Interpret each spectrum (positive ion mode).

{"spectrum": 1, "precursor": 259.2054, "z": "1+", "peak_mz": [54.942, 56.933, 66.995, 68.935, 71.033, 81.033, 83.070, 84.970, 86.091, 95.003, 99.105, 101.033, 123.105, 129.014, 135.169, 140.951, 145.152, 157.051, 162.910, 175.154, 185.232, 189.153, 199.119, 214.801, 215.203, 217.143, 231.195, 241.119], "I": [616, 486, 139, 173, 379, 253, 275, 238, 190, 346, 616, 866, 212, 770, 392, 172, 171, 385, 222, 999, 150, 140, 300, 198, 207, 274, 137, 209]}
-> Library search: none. No formula scored well. Retention time: 0.1 min.

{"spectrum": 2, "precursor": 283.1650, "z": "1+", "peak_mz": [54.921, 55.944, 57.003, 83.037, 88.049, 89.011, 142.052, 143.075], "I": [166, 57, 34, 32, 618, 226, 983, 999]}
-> Ion formula probably C14H23N2O4+. This scan alone may not settle the call. Some main peaks are unassigned, so the spectrum may be mixed. Retention time: 0.1 min.

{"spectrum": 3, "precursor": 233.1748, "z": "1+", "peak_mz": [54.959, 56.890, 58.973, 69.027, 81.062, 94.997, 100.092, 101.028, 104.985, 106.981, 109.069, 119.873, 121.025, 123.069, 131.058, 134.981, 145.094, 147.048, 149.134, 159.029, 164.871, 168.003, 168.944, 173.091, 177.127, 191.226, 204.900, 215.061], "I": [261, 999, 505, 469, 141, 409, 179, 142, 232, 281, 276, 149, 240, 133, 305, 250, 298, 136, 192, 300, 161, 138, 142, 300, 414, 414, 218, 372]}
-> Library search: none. No formula scored well. Retention time: 0.1 min.

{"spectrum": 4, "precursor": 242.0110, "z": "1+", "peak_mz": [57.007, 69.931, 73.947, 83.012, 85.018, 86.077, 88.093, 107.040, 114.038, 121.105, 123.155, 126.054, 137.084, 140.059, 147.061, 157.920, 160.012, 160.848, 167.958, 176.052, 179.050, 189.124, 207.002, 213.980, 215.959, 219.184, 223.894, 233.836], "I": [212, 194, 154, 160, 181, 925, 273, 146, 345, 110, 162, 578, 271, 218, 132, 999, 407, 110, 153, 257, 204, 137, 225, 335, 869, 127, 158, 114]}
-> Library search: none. No formula scored well. Precursor loses C2H4 to 213.980. Retention time: 0.1 min.

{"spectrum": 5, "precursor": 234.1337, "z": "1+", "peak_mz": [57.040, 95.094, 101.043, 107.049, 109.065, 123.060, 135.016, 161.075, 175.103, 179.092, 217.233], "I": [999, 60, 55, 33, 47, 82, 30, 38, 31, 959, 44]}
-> Ion formula probably C10H20NO5+. This scan alone may not settle the call. Some main peaks are unassigned, so the spectrum may be mixed. Retention time: 0.1 min.

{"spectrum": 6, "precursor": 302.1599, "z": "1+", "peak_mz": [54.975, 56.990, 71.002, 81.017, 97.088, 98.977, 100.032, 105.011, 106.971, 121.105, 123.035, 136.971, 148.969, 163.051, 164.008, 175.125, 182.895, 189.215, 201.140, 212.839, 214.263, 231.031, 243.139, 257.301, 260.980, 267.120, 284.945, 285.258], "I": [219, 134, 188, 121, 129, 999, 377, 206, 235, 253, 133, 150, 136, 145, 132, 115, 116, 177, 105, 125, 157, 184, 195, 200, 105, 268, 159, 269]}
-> The ion is C14H24NO6+. This scan alone may not settle the call. Some main peaks are unassigned, so the spectrum may be mixed. Retention time: 0.1 min.

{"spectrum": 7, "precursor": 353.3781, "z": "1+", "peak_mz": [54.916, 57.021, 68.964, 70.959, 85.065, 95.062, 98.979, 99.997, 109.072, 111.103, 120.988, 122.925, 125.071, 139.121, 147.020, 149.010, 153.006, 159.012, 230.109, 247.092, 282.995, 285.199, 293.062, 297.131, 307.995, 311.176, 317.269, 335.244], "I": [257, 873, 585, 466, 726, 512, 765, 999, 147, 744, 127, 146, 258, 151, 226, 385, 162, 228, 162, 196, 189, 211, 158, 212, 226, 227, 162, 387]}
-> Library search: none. No formula scored well. Retention time: 0.1 min.

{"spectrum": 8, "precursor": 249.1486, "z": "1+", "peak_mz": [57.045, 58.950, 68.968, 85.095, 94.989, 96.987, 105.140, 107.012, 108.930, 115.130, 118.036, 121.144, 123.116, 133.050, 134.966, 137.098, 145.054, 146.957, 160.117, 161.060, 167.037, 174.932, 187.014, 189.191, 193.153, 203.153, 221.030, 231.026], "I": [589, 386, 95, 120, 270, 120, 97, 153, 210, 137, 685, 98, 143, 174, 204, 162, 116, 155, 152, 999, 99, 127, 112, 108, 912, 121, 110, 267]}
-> C15H21O3+; most likely C15H20O3 as [M+H]+. No structure assigned. Some main peaks are unassigned, so the spectrum may be mixed. Retention time: 0.1 min.

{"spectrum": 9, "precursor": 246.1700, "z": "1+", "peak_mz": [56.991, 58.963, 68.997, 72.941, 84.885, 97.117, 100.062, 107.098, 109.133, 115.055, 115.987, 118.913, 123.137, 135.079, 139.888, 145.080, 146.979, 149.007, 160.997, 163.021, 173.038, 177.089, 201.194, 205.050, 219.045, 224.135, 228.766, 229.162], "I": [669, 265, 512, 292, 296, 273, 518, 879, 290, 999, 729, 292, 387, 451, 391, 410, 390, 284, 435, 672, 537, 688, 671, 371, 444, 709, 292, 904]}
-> Ion formula probably C12H24NO4+. Some main peaks are unassigned, so the spectrum may be mixed. Retention time: 0.1 min.

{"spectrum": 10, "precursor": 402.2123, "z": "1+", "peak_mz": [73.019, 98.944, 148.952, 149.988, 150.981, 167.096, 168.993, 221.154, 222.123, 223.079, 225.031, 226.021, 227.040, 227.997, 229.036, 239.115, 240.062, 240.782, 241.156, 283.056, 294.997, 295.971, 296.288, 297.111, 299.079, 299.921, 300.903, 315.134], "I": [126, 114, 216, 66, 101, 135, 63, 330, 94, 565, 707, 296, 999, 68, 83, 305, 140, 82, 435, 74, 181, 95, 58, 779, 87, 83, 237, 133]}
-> Reads as siloxane background ion. This scan alone may not settle the call. Retention time: 0.1 min.

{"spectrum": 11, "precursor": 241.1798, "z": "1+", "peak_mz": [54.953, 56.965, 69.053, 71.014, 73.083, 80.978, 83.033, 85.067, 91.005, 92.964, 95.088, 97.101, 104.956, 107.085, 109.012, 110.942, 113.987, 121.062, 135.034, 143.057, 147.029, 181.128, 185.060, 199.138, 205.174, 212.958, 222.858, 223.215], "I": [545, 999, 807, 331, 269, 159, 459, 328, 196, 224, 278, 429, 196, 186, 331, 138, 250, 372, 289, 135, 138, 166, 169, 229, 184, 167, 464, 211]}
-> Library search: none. No formula scored well. Retention time: 0.1 min.

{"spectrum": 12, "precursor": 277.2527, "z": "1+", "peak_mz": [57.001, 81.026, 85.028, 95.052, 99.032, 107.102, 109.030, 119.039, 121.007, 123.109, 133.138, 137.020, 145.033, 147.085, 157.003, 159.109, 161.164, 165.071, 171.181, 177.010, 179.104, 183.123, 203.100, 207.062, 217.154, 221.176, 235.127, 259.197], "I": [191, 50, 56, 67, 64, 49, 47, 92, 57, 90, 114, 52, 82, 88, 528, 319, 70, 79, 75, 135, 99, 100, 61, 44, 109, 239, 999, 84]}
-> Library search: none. No formula scored well. Retention time: 0.2 min.

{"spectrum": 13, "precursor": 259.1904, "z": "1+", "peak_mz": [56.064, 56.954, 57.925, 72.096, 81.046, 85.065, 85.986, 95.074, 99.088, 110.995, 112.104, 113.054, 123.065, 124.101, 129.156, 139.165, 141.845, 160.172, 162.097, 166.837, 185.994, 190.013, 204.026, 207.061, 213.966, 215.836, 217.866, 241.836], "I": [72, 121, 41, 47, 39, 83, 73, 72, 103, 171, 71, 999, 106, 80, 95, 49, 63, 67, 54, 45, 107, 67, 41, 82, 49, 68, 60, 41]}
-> Ion formula probably C14H27O4+. Some main peaks are unassigned, so the spectrum may be mixed. Retention time: 0.2 min.

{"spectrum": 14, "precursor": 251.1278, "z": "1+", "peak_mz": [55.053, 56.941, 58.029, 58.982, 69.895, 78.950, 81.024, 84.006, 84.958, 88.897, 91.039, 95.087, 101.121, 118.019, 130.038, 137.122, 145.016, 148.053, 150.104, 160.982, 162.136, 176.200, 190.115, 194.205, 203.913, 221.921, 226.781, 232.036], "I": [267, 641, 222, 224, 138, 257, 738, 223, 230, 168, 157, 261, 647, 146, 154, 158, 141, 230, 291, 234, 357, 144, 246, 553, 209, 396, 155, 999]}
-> Ion formula probably C14H19O4+. Some main peaks are unassigned, so the spectrum may be mixed. Retention time: 0.2 min.

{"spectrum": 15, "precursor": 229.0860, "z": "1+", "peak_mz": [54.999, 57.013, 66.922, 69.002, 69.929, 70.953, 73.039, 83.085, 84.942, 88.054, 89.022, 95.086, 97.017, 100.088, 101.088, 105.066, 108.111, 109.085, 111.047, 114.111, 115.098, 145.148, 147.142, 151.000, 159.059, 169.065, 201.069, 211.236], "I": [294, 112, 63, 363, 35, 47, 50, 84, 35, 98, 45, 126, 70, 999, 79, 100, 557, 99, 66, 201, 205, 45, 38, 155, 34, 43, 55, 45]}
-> Ion formula probably C14H13O3+. Retention time: 0.2 min.

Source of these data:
Source: Homo sapiens
Acquired on: Orbitrap Eclipse
Study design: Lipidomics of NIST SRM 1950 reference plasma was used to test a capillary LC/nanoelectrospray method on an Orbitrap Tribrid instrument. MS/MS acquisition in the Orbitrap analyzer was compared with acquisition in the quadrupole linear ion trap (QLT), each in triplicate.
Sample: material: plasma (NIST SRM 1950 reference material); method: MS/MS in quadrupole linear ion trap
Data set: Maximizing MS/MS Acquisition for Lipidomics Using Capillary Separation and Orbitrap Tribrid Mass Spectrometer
Keywords: lipidomics, nanoLC, tribrid instrument
MassIVE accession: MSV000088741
